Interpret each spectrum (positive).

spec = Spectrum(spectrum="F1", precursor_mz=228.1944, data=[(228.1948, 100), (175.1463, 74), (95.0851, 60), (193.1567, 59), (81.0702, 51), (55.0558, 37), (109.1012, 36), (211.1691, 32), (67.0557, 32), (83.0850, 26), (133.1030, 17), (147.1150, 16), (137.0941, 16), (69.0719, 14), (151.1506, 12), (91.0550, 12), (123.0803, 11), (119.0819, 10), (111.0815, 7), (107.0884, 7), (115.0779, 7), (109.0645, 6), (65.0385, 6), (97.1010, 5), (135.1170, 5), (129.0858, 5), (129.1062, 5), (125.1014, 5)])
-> Ion formula C13H26NO2+; adduct and structure open. A better scan would help confirm this. Elutes at 0.6 min.

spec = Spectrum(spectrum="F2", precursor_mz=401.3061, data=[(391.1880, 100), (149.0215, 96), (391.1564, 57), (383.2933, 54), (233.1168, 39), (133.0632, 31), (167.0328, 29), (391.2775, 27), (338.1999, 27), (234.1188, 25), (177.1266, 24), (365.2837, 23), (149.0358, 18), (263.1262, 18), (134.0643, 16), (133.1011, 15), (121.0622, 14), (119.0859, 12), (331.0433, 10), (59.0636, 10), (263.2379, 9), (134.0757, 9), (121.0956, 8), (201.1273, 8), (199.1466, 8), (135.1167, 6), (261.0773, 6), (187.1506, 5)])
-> Losses from the precursor: H2O to 383.2933, 2 H2O to 365.2837. Low-mass fragments fit 135.1167 C10H15+, 133.1011 C10H13+, 119.0859 C9H11+. Elutes at 1.1 min.

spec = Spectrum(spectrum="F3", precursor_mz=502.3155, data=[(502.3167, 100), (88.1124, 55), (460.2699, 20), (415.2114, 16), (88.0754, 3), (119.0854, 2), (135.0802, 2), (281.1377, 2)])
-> Low-mass fragments fit 88.1124 C5H14N+. Candidate ion formulas, none certain: C29H44NO6+ (96% of fragment height). Elutes at 0.6 min.

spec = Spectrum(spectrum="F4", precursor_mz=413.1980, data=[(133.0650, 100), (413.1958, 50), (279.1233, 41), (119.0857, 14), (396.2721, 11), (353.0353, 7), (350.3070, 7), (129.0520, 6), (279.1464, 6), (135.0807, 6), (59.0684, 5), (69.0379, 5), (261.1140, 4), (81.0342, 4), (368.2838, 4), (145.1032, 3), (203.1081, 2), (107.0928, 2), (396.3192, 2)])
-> Ion C24H29O6+, likely [M+H]+ of C24H28O6; structure open. A better scan would help confirm this. Elutes at 0.9 min.
Assigned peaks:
  413.1958 = precursor
  279.1233 = C15H19O5+
  135.0807 = C9H11O+
  133.0650 = C9H9O+
  119.0857 = C9H11+
  81.0342 = C5H5O+

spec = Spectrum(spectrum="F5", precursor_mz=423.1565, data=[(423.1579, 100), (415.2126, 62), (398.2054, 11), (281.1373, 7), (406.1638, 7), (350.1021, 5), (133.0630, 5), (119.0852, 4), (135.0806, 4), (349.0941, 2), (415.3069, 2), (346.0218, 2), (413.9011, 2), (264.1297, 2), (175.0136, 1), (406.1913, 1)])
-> Tentative composition C23H28KO5+. Another ion of the same compound would help confirm this. Elutes at 1.0 min.

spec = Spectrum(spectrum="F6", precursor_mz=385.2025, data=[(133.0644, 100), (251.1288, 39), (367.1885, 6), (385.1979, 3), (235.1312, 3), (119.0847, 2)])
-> Ion C23H29O5+, likely [M+H]+ of C23H28O5; structure open. Elutes at 1.0 min.
Assigned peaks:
  385.1979 = precursor
  367.1885 = C23H27O4+ loss of H2O
  251.1288 = C14H19O4+
  133.0644 = C9H9O+

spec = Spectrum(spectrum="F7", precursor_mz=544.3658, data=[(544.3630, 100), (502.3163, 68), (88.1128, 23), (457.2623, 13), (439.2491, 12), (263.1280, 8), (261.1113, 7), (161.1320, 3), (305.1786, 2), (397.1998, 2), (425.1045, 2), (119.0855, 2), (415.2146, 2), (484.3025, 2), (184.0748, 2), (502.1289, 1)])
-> Losses from the precursor: C3H6 to 502.3163. Low-mass fragments fit 88.1128 C5H14N+. Elutes at 1.0 min.

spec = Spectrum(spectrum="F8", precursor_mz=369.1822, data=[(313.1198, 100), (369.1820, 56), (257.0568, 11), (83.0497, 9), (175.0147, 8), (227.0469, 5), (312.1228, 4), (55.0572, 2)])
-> Tentative composition C21H25N2O4+. Elutes at 0.8 min.
Assigned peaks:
  369.1820 = precursor
  313.1198 = C17H17N2O4+ loss of C4H8
  257.0568 = C13H9N2O4+
  83.0497 = C5H7O+

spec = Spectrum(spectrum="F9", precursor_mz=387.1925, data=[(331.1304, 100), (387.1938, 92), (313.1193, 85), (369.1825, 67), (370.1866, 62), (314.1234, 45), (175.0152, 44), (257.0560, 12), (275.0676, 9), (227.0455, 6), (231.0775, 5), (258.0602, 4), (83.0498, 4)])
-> Tentative composition C19H32O6P+. Elutes at 0.8 min.
Structure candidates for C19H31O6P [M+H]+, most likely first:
  CC(C)(C)c1ccc(OP2(=O)OCC(CO)(CO)CO2)c(C(C)(C)C)c1 (in silico), p=0.14
  none of these, p=0.86
Assigned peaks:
  387.1938 = precursor
  369.1825 = C19H30O5P+ loss of H2O
  331.1304 = C15H24O6P+ loss of C4H8
  313.1193 = C15H22O5P+ loss of C4H10O
  275.0676 = C11H16O6P+
  257.0560 = C11H14O5P+
  231.0775 = C10H16O4P+
  227.0455 = C10H12O4P+
  175.0152 = C6H8O4P+
  83.0498 = C5H7O+

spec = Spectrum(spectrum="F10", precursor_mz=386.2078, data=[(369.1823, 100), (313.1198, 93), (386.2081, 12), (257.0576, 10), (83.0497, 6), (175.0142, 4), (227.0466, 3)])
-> Tentative composition C19H33NO5P+. Elutes at 0.8 min.
Assigned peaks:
  386.2081 = precursor
  369.1823 = C19H30O5P+ loss of NH3
  313.1198 = C15H22O5P+ loss of C4H11N
  257.0576 = C11H14O5P+
  175.0142 = C6H8O4P+
  83.0497 = C5H7O+

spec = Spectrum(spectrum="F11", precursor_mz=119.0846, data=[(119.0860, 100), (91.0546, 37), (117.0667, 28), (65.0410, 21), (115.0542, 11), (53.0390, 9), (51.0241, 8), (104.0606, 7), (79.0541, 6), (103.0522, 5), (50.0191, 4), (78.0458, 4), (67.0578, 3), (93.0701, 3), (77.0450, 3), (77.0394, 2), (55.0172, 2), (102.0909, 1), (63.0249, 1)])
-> Low-mass fragments fit 93.0701 C7H9+, 91.0546 C7H7+, 79.0541 C6H7+, 77.0394 C6H5+, 53.0390 C4H5+. Commonly read as 91.0546 (benzyl or tropylium), though other structures fit. Elutes at 0.8 min.

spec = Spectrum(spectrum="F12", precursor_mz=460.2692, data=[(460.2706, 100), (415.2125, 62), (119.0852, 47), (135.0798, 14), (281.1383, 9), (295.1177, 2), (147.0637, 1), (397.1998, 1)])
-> Tentative composition C26H38NO6+. Elutes at 0.6 min.
Assigned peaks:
  460.2706 = precursor
  415.2125 = C24H31O6+ loss of C2H7N
  281.1383 = C15H21O5+
  135.0798 = C9H11O+
  119.0852 = C9H11+

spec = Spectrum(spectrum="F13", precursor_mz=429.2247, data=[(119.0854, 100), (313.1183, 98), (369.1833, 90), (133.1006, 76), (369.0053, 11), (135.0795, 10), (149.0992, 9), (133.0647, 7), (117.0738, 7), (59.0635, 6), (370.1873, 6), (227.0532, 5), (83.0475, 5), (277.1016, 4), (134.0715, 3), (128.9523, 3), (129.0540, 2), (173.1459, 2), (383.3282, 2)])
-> Low-mass fragments fit 133.1006 C10H13+, 119.0854 C9H11+. Elutes at 0.9 min.

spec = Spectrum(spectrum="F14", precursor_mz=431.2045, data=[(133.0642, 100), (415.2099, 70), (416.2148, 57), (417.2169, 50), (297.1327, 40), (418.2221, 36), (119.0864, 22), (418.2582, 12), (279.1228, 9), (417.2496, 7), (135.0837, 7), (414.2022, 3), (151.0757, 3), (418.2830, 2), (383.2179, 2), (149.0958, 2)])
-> Tentative composition C24H31O7+. A better scan would help confirm this. Elutes at 0.6 min.

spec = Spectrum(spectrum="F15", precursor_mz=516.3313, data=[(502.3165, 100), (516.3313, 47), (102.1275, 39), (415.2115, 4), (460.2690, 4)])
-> Candidate ion formulas, none certain: C30H46NO6+ (94% of fragment height). Assuming C30H46NO6+: assigned ions: 502.3165 C29H44NO6+, 415.2115 C24H31O6+, 102.1275 C6H16N+. Elutes at 0.6 min.

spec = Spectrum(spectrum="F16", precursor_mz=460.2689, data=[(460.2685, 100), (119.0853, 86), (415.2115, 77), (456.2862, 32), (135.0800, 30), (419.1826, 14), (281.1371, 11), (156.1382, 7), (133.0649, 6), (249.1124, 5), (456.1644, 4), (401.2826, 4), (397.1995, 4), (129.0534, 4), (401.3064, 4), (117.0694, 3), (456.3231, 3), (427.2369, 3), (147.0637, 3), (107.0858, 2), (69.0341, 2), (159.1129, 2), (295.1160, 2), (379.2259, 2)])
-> Tentative composition C26H38NO6+. Elutes at 1.1 min.
Assigned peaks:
  460.2685 = precursor
  415.2115 = C24H31O6+ loss of C2H7N
  397.1995 = C24H29O5+ loss of C2H9NO
  281.1371 = C15H21O5+
  249.1124 = C14H17O4+
  156.1382 = C9H18NO+
  135.0800 = C9H11O+
  133.0649 = C9H9O+
  129.0534 = C6H9O3+
  119.0853 = C9H11+

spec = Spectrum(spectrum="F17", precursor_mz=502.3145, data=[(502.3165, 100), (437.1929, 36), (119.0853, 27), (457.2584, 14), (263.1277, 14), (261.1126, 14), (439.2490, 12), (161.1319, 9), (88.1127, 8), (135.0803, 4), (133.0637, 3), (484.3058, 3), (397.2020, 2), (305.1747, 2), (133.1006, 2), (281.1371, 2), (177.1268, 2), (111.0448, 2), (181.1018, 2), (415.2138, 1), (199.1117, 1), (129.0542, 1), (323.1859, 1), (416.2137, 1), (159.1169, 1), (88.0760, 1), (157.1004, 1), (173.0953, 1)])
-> Low-mass fragments fit 161.1319 C12H17+, 119.0853 C9H11+, 88.1127 C5H14N+. Elutes at 1.0 min.

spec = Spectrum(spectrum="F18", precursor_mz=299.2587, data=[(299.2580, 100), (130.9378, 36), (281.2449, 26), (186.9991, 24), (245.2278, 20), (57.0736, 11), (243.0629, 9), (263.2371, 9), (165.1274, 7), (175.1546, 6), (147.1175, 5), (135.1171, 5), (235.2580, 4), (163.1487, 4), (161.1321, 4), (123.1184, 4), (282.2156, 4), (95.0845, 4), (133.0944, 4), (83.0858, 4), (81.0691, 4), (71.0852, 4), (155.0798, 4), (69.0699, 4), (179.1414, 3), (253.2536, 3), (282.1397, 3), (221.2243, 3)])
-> Ion formula C18H35O3+; adduct and structure open. A better scan would help confirm this. Elutes at 1.1 min.

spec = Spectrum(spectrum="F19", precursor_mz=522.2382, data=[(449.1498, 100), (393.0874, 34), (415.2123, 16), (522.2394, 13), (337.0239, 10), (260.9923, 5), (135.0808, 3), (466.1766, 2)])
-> Candidate ion formulas, none certain: C23H40NO10S+ (90% of fragment height). Elutes at 0.9 min.

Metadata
Species: Mus musculus
Preparation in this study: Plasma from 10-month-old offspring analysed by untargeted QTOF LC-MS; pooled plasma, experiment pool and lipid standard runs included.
Material: plasma
Treatment: maternal Mediterranean diet plus BPA
Time: 10 months
Data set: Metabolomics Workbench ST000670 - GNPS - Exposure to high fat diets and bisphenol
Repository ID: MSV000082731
